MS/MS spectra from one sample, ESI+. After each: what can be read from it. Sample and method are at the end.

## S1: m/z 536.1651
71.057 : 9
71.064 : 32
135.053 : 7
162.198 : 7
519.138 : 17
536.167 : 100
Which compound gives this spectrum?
Likely siloxane background ion. A better scan would help confirm this. Confidence 0.93. Elutes at 5.5 min.

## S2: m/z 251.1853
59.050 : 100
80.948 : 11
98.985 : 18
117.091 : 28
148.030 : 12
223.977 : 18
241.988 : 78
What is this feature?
[M+H]+ of C12H26O5; a weak lead is Tetrapropylene glycol, CC(O)COC(C)COC(C)COC(C)CO or something close to it. Elutes at 5.6 min.

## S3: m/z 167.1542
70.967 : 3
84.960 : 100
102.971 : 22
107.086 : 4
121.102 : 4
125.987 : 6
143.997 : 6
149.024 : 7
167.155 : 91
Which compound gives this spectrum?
Tentative composition C10H19N2+. This spectrum alone may not be enough to confirm it. Some main peaks are unassigned, so the spectrum may be mixed. Elutes at 5.6 min.

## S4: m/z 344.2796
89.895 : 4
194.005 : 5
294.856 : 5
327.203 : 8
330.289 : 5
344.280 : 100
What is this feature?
Tentative composition C19H38NO4+. Elutes at 5.8 min.

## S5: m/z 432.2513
86.959 : 5
119.086 : 10 C9H11+
172.821 : 5
378.137 : 7
387.192 : 93 C22H23N6O+
415.211 : 28
432.250 : 100 precursor
What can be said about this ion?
Tentative composition C24H30N7O+. Confidence 0.65. Elutes at 5.8 min.

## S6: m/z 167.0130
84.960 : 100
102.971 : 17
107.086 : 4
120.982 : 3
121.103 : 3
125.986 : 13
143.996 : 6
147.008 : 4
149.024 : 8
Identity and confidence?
Likely inorganic or metal-containing ion. A better scan would help confirm this. Confidence 0.74. Elutes at 6.1 min.

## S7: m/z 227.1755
71.885 : 25
71.889 : 13
100.113 : 36 C6H14N+
121.001 : 6
209.165 : 15 C12H21N2O+
227.176 : 100 precursor
What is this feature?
Ion C12H23N2O2+, likely [M+H]+ of C12H22N2O2; structure open. Confidence 0.84. Elutes at 6.3 min.

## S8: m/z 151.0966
60.891 : 8
61.033 : 6
89.060 : 100 C4H9O2+
109.065 : 9
128.020 : 12
What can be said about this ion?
Ion C6H15O4+, likely [M+H]+ of C6H14O4; structure open. Confidence 0.88. Elutes at 6.6 min.
Candidates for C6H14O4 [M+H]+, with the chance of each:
- Triethylene glycol, OCCOCCOCCO: 41%
- other: 59%

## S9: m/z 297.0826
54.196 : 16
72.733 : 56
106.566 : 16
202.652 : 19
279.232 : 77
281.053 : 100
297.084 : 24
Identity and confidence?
Likely siloxane background ion. Confidence 0.95. Elutes at 7.8 min.

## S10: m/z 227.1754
71.928 : 9
71.932 : 24
79.054 : 5 C6H7+
100.113 : 50 C6H14N+
115.146 : 6
168.932 : 6
209.166 : 17 C12H21N2O+
227.175 : 100 precursor
Identity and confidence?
Ion C12H23N2O2+, likely [M+H]+ of C12H22N2O2; structure open. Confidence 0.80. Elutes at 7.9 min.

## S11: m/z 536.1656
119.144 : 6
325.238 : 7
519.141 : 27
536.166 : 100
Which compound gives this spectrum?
Likely siloxane background ion. A better scan would help confirm this. Confidence 0.93. Elutes at 7.9 min.

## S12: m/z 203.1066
55.019 : 4 C3H3O+
73.079 : 14
83.099 : 3
100.982 : 3
129.139 : 7
158.016 : 4
161.096 : 49 C11H13O+
172.843 : 3
172.977 : 3
175.113 : 17 C12H15O+
203.107 : 100 precursor
Best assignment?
Ion C13H15O2+, likely [M+H]+ of C13H14O2; structure open. A better scan would help confirm this. Confidence 0.70. Elutes at 8.0 min.
Candidates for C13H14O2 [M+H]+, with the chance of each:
- octadecanoyl-[ACP], C=C(C)C1Cc2cc(C(C)=O)ccc2O1: 14%
- CC(=O)c1ccc2c(c1)C=CC(C)(C)O2: 8%
- other: 78%

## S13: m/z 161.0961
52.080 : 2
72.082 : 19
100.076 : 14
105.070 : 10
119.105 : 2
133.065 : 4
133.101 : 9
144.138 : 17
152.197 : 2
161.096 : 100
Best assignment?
Ion formula C11H13O+; adduct and structure open. A better scan would help confirm this. Elutes at 8.3 min.

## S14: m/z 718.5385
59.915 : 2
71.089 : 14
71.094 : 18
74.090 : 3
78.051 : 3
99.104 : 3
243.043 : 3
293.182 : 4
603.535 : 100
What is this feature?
Tentative composition C39H77NO8P+. Confidence 0.82. Elutes at 8.3 min.

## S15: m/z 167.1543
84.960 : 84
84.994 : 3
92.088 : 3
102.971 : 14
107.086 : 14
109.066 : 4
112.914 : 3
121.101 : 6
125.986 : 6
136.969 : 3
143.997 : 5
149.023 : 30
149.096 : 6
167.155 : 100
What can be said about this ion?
Tentative composition C10H19N2+. This spectrum alone may not be enough to confirm it. Elutes at 8.5 min.

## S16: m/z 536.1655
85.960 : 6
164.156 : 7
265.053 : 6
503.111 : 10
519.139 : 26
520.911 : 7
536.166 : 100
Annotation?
Likely siloxane background ion. A better scan would help confirm this. Confidence 0.93. Elutes at 8.5 min.

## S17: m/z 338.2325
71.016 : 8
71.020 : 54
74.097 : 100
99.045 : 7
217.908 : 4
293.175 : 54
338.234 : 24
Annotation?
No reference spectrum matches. No formula scored well. Losses from the precursor: C2H7N to 293.175. Fragments with one fitting formula: 74.097 C4H12N+. Elutes at 8.8 min.

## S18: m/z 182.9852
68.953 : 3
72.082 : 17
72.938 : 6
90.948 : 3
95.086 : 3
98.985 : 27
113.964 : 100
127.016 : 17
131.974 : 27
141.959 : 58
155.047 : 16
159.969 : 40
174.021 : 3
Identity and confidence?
Likely iron adduct ion: FeC5H7N2O2+. Confidence 0.93. Elutes at 8.8 min.

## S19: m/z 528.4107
206.229 : 5
355.660 : 4
511.385 : 26 C26H55O9+
528.412 : 100 precursor
Annotation?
[M+NH4]+ of C26H54O9; a weak lead is CCCCCCCCCCOCCOCCOCCOCCOCCOCCOCCOCCO or something close to it. A better scan would help confirm this. Confidence 0.65. Elutes at 8.9 min.
Candidates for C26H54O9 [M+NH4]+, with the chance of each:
- CCCCCCCCCCOCCOCCOCCOCCOCCOCCOCCOCCO: 65%
- other: 35%

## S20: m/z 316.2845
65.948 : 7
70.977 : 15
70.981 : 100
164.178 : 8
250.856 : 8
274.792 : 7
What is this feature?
Tentative composition C18H38NO3+. Some main peaks are unassigned, so the spectrum may be mixed. Elutes at 9.0 min.

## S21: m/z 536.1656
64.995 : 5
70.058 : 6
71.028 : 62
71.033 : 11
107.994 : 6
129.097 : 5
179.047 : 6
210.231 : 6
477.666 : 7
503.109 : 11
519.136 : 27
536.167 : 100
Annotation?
Likely siloxane background ion. A better scan would help confirm this. Confidence 0.93. Elutes at 9.0 min.

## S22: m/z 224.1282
51.075 : 2
58.066 : 2 C3H8N+
73.030 : 2 C3H5O2+
93.071 : 3 C7H9+
105.942 : 2
148.189 : 2
165.056 : 10 C9H9O3+
224.128 : 100 precursor
Identity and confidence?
Tentative composition C12H18NO3+. Confidence 0.51. Elutes at 9.1 min.

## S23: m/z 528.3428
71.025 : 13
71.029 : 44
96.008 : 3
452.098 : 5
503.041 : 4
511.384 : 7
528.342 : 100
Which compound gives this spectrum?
Ion formula C26H52NNaO6P+; adduct and structure open. This ion alone may not settle the call. Elutes at 9.2 min.

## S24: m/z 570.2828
71.983 : 12
79.037 : 3
88.040 : 6 C3H6NO2+
106.050 : 31 C3H8NO3+
188.793 : 3
277.268 : 3
311.238 : 5 C22H31O+
364.145 : 3
385.274 : 51
443.063 : 3
552.270 : 30 C28H43NO8P+
570.287 : 100 precursor
Best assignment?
A weak lead: LPS 22:6, C28H44NO9P, [M+H]+. Confidence 0.69. Elutes at 9.3 min.

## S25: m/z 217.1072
89.061 : 4 C4H9O2+
97.126 : 3
111.045 : 24 C6H7O2+
155.071 : 33 C8H11O3+
173.081 : 79 C8H13O4+
199.097 : 4 C10H15O4+
217.107 : 100 precursor
What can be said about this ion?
[M+H]+ of C10H16O5; a weak lead is Lactone G (AA-DEG), O=C1CCCCC(=O)OCCOCCO1 or something close to it. Confidence 0.65. Elutes at 9.3 min.
Candidates, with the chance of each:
- Lactone G (AA-DEG), O=C1CCCCC(=O)OCCOCCO1 as [M+H]+: 32%
- bis(2-hydroxyethyl) hexanedioate, O=C(CCCCC(=O)OCCO)OCCO as [M+H-H2O]+: 7%
- 6-[2-(2-hydroxyethoxy)ethoxy]-6-oxohexanoic acid, O=C(O)CCCCC(=O)OCCOCCO as [M+H-H2O]+: 6%
- other: 55%

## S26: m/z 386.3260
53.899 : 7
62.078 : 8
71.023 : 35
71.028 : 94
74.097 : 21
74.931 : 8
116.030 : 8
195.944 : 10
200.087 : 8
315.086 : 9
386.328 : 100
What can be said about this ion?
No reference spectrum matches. No formula scored well. Fragments with one fitting formula: 74.097 C4H12N+, 71.023 C2H3N2O+. Elutes at 9.7 min.

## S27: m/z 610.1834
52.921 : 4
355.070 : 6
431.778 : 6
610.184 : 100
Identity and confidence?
Likely siloxane background ion. A better scan would help confirm this. Confidence 0.93. Elutes at 9.8 min.

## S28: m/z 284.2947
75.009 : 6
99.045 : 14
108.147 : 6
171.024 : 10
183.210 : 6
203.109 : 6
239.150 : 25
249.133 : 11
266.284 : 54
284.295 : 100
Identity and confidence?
Ion C18H38NO+, likely [M+H]+ of C18H37NO; structure open. Elutes at 9.9 min.

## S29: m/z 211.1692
57.071 : 7 C4H9+
71.996 : 5
81.071 : 7 C6H9+
98.985 : 23
99.045 : 100 C5H7O2+
156.809 : 5
173.004 : 38
197.162 : 6
Which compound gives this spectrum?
A weak lead: FA 10:2 ester of propanol, C13H22O2, [M+H]+. Confidence 0.52. Elutes at 9.9 min.

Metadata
Species: Mus musculus
Instrument: Q Exactive
Run details: extract: chloroform lipid extract, 3x diluted; material: whole brain; genotype: wild type
Dataset: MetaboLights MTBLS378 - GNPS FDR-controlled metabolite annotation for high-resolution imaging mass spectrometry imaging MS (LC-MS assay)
Tags: GNPS Metabolomics MetaboLights
Accession: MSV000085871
